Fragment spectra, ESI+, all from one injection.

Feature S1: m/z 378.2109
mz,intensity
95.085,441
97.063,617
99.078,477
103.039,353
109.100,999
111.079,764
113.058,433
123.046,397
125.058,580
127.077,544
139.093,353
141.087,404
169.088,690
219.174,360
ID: Fragments with one fitting formula: 127.077 C7H11O2+, 103.039 C4H7O3+. Formula: undetermined. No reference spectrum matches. Elutes at 590 s.

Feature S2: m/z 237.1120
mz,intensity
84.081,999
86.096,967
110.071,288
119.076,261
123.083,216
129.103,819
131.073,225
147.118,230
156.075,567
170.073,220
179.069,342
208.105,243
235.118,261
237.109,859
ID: Fragments with one fitting formula: 147.118 C11H15+, 110.071 C5H8N3+, 86.096 C5H12N+, 84.081 C5H10N+. Often a marker: 110.071 (histidine immonium), 86.096 (leucine or isoleucine immonium), 84.081 (lysine or pipecolate immonium); isomers are possible. Formula: undetermined. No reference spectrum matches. Elutes at 96 s.

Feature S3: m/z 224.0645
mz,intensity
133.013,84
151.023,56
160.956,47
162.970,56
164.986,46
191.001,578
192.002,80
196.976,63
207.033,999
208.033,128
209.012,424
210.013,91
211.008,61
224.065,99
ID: Likely metal adduct ion. Elutes at 209 s.

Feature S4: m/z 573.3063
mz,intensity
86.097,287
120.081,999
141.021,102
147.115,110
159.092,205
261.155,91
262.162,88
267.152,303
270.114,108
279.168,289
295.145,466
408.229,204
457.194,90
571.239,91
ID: Fragments with one fitting formula: 120.081 C8H10N+, 86.097 C5H12N+. Often a marker: 120.081 (phenylalanine immonium), 86.097 (leucine or isoleucine immonium); isomers are possible. Formula: undetermined. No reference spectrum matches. Elutes at 187 s.

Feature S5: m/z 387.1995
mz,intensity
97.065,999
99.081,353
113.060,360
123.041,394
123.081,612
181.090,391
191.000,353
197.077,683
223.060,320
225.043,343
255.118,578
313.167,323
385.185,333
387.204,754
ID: Fragments with one fitting formula: 123.081 C8H11O+, 113.060 C6H9O2+, 99.081 C6H11O+. Formula: undetermined. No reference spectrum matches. Elutes at 591 s.

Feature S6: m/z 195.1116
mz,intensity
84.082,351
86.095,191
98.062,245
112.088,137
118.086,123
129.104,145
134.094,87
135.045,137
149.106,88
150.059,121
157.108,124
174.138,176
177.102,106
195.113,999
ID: Possibly a dimer of the ion at 98.062. Losses from the precursor: H2O to 177.102, CH2O2 to 149.106. Fragments with one fitting formula: 129.104 C6H13N2O+, 118.086 C5H12NO2+. Formula: undetermined. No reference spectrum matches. Elutes at 71 s.

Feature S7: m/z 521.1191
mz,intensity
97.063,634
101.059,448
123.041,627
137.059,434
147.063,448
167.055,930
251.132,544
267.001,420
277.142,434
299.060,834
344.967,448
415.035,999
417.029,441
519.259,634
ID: Formula: undetermined. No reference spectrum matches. Elutes at 495 s.

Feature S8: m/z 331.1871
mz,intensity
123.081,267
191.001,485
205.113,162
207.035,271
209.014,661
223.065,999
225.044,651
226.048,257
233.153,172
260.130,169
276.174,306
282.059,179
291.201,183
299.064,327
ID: Formula: undetermined. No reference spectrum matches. Elutes at 280 s.

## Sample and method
Organism: Eggerthella lenta
MS platform: maXis
Preparation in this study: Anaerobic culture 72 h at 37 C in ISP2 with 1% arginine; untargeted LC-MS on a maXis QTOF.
Method: maXis
Medium: ISP2 with 1% arginine
Time: 72 h
Strain: AN51LG
Setting: anaerobic, 37 C
Study: UCSF E lenta cultures of 30 isolates
